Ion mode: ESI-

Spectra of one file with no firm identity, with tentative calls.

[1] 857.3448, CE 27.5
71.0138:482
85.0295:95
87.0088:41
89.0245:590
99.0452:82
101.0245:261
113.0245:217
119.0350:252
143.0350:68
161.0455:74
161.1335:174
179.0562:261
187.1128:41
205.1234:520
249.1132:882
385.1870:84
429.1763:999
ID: Ion formula probably C40H57O20-.
Peak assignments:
  71.0138: C3H3O2-
  85.0295: C4H5O2-
  87.0088: C3H3O3-
  89.0245: C3H5O3-
  99.0452: C5H7O2-
  101.0245: C4H5O3-
  113.0245: C5H5O3-
  119.0350: C4H7O4-
  143.0350: C6H7O4-
  161.0455: C6H9O5-
  161.1335: C12H17-
  179.0562: C6H11O6-
  187.1128: C13H15O-
  205.1234: C13H17O2-
  249.1132: C14H17O4-
  385.1870: C19H29O8-
  429.1763: C20H29O10-

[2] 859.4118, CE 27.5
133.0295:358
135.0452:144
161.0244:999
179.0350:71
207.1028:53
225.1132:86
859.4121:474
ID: Ion formula probably C45H63O16-.
Peak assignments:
  133.0295: C8H5O2-
  135.0452: C8H7O2-
  161.0244: C9H5O3-
  179.0350: C9H7O4-
  207.1028: C12H15O3-
  225.1132: C12H17O4-
  859.4121: C45H63O16- (precursor)

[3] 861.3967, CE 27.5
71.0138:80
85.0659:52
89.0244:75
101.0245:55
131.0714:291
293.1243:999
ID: Small ions: 131.0714 C6H11O3-, 101.0245 C4H5O3-, 89.0244 C3H5O3-, 85.0659 C5H9O-, 71.0138 C3H3O2-. No formula scored well. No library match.

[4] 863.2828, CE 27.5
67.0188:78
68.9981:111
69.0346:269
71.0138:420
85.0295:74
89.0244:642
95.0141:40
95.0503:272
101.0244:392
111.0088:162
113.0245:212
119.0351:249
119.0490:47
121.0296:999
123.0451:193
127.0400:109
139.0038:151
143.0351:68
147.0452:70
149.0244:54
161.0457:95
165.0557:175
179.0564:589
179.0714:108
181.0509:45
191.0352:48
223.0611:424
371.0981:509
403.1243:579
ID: C37H51O23-; most likely C36H50O21 as [M+HCOO]-. No structure assigned.
Peak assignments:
  67.0188: C4H3O-
  68.9981: C3HO2-
  69.0346: C4H5O-
  71.0138: C3H3O2-
  85.0295: C4H5O2-
  89.0244: C3H5O3-
  95.0141: C5H3O2-
  95.0503: C6H7O-
  101.0244: C4H5O3-
  111.0088: C5H3O3-
  113.0245: C5H5O3-
  119.0351: C4H7O4-
  121.0296: C7H5O2-
  123.0451: C7H7O2-
  127.0400: C6H7O3-
  143.0351: C6H7O4-
  147.0452: C9H7O2-
  149.0244: C8H5O3-
  161.0457: C6H9O5-
  165.0557: C9H9O3-
  179.0564: C6H11O6-
  179.0714: C10H11O3-
  181.0509: C9H9O4-
  191.0352: C10H7O4-
  223.0611: C11H11O5-
  371.0981: C16H19O10-
  403.1243: C17H23O11-

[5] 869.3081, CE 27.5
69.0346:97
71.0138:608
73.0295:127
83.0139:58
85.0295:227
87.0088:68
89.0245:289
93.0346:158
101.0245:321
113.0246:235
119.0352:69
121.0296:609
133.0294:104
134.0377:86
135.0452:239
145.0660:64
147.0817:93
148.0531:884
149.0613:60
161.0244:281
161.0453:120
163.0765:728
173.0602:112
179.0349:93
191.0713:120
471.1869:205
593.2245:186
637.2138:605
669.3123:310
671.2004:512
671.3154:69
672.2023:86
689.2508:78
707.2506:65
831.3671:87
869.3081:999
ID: Small ions: 119.0352 C4H7O4-, 113.0246 C5H5O3-, 101.0245 C4H5O3-, 93.0346 C6H5O-, 89.0245 C3H5O3-, 87.0088 C3H3O3-, 85.0295 C4H5O2-, 83.0139 C4H3O2-, 73.0295 C3H5O2-, 71.0138 C3H3O2-, 69.0346 C4H5O-. Often a marker: 113.0246 (hexuronic acid or hexose fragment), 93.0346 (phenolate), 89.0245 (lactate); isomers are possible. No formula scored well. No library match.

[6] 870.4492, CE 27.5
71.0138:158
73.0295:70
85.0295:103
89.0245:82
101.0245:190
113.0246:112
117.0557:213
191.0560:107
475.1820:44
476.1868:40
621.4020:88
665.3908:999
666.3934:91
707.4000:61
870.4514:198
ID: Ion formula probably C43H68NO17-.
Peak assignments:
  71.0138: C3H3O2-
  73.0295: C3H5O2-
  85.0295: C4H5O2-
  89.0245: C3H5O3-
  101.0245: C4H5O3-
  113.0246: C5H5O3-
  117.0557: C5H9O3-
  191.0560: C7H11O6-
  475.1820: C21H31O12-
  476.1868: C31H26NO4-
  621.4020: C35H57O9-
  665.3908: C36H57O11-
  870.4514: C43H68NO17- (precursor)

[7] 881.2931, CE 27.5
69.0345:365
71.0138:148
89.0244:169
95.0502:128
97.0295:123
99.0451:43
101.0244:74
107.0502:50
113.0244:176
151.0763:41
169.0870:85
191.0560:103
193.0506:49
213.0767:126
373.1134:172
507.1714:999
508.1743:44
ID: Small ions: 113.0244 C5H5O3-, 101.0244 C4H5O3-, 97.0295 C5H5O2-, 95.0502 C6H7O-, 89.0244 C3H5O3-, 71.0138 C3H3O2-, 69.0345 C4H5O-. Often a marker: 113.0244 (hexuronic acid or hexose fragment), 89.0244 (lactate); isomers are possible. No formula scored well. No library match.

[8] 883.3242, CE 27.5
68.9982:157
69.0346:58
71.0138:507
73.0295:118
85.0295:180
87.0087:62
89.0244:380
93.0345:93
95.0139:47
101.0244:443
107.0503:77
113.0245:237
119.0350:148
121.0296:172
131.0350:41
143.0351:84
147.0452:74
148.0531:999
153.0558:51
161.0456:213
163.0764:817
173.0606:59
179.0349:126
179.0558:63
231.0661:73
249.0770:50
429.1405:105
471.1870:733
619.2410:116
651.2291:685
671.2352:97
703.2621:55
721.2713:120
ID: Ion formula probably C41H55O21-.
Peak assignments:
  68.9982: C3HO2-
  69.0346: C4H5O-
  71.0138: C3H3O2-
  73.0295: C3H5O2-
  85.0295: C4H5O2-
  87.0087: C3H3O3-
  89.0244: C3H5O3-
  93.0345: C6H5O-
  95.0139: C5H3O2-
  101.0244: C4H5O3-
  107.0503: C7H7O-
  113.0245: C5H5O3-
  119.0350: C4H7O4-
  121.0296: C7H5O2-
  131.0350: C5H7O4-
  143.0351: C6H7O4-
  147.0452: C9H7O2-
  148.0531: C9H8O2-•
  153.0558: C8H9O3-
  161.0456: C6H9O5-
  163.0764: C10H11O2-
  173.0606: C11H9O2-
  179.0349: C9H7O4-
  179.0558: C6H11O6-
  231.0661: C13H11O4-
  249.0770: C13H13O5-
  429.1405: C19H25O11-
  471.1870: C22H31O11-
  619.2410: C31H39O13-
  651.2291: C31H39O15-
  671.2352: C34H39O14-
  703.2621: C35H43O15- loss of C6H12O6
  721.2713: C35H45O16- loss of C6H10O5

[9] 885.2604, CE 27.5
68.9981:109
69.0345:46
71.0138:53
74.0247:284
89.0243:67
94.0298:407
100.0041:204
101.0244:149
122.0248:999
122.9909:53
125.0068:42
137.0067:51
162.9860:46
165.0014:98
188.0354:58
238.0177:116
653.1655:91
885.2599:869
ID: Small ions: 101.0244 C4H5O3-, 100.0041 C3H2NO3-, 94.0298 C5H4NO-, 89.0243 C3H5O3-, 74.0247 C2H4NO2-, 71.0138 C3H3O2-. Often a marker: 74.0247 (glycinate); isomers are possible. No formula scored well. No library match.

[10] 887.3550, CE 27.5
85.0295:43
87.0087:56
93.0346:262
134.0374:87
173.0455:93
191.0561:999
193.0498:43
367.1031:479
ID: Small ions: 93.0346 C6H5O-, 87.0087 C3H3O3-. Often a marker: 93.0346 (phenolate); isomers are possible. No formula scored well. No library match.

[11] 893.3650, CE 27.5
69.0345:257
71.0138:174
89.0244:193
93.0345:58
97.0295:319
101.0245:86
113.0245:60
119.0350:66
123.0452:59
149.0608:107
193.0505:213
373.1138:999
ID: Small ions: 123.0452 C7H7O2-, 119.0350 C4H7O4-, 113.0245 C5H5O3-, 101.0245 C4H5O3-, 97.0295 C5H5O2-, 93.0345 C6H5O-, 89.0244 C3H5O3-, 71.0138 C3H3O2-, 69.0345 C4H5O-. Often a marker: 89.0244 (lactate); isomers are possible. No formula scored well. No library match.

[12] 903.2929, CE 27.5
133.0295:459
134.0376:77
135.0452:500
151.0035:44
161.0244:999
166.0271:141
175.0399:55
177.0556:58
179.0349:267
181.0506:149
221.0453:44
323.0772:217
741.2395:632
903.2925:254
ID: Ion formula probably C43H51O21-.
Peak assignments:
  133.0295: C8H5O2-
  135.0452: C8H7O2-
  161.0244: C9H5O3-
  166.0271: C8H6O4-•
  175.0399: C10H7O3-
  177.0556: C10H9O3-
  179.0349: C9H7O4-
  181.0506: C9H9O4-
  221.0453: C11H9O5-
  323.0772: C15H15O8-
  741.2395: C37H41O16- loss of C6H10O5
  903.2925: C43H51O21- (precursor)

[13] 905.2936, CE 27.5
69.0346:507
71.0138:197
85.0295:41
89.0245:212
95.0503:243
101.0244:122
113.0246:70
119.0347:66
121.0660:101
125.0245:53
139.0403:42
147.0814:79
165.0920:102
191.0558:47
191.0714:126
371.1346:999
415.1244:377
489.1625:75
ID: Ion formula probably C39H53O24-.
Peak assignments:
  69.0346: C4H5O-
  71.0138: C3H3O2-
  85.0295: C4H5O2-
  89.0245: C3H5O3-
  95.0503: C6H7O-
  101.0244: C4H5O3-
  113.0246: C5H5O3-
  119.0347: C4H7O4-
  121.0660: C8H9O-
  125.0245: C6H5O3-
  139.0403: C7H7O3-
  147.0814: C10H11O-
  165.0920: C10H13O2-
  191.0558: C7H11O6-
  191.0714: C11H11O3-
  371.1346: C17H23O9-
  415.1244: C18H23O11-
  489.1625: C21H29O13-

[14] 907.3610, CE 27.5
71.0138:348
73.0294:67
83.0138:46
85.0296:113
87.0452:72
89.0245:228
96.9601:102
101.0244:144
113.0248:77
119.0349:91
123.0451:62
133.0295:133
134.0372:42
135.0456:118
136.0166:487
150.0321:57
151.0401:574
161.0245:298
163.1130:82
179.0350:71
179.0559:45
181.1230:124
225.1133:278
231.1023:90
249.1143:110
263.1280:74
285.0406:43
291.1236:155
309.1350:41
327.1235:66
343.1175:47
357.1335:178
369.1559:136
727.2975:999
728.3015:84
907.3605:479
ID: Ion formula probably C44H59O20-.
Peak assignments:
  71.0138: C3H3O2-
  73.0294: C3H5O2-
  83.0138: C4H3O2-
  85.0296: C4H5O2-
  87.0452: C4H7O2-
  89.0245: C3H5O3-
  101.0244: C4H5O3-
  113.0248: C5H5O3-
  119.0349: C4H7O4-
  123.0451: C7H7O2-
  133.0295: C8H5O2-
  135.0456: C8H7O2-
  136.0166: C7H4O3-•
  151.0401: C8H7O3-
  161.0245: C9H5O3-
  163.1130: C11H15O-
  179.0350: C9H7O4-
  179.0559: C6H11O6-
  181.1230: C11H17O2-
  225.1133: C12H17O4-
  231.1023: C14H15O3-
  249.1143: C14H17O4-
  285.0406: C15H9O6-
  291.1236: C16H19O5-
  309.1350: C16H21O6-
  327.1235: C19H19O5-
  369.1559: C18H25O8-
  727.2975: C38H47O14- loss of C6H12O6
  907.3605: C44H59O20- (precursor)

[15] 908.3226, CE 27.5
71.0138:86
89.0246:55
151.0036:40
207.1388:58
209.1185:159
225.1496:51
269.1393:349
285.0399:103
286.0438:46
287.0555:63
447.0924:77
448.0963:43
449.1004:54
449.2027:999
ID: Small ions: 89.0246 C3H5O3-, 71.0138 C3H3O2-. No formula scored well. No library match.

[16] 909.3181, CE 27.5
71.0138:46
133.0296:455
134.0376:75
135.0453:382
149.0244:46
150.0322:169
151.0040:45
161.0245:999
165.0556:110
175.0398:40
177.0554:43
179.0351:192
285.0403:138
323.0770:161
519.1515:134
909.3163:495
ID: Ion formula probably C46H53O19-.
Peak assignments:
  71.0138: C3H3O2-
  133.0296: C8H5O2-
  135.0453: C8H7O2-
  149.0244: C8H5O3-
  150.0322: C8H6O3-•
  161.0245: C9H5O3-
  165.0556: C9H9O3-
  175.0398: C10H7O3-
  177.0554: C10H9O3-
  179.0351: C9H7O4-
  285.0403: C15H9O6-
  323.0770: C15H15O8-
  519.1515: C25H27O12-
  909.3163: C46H53O19- (precursor)
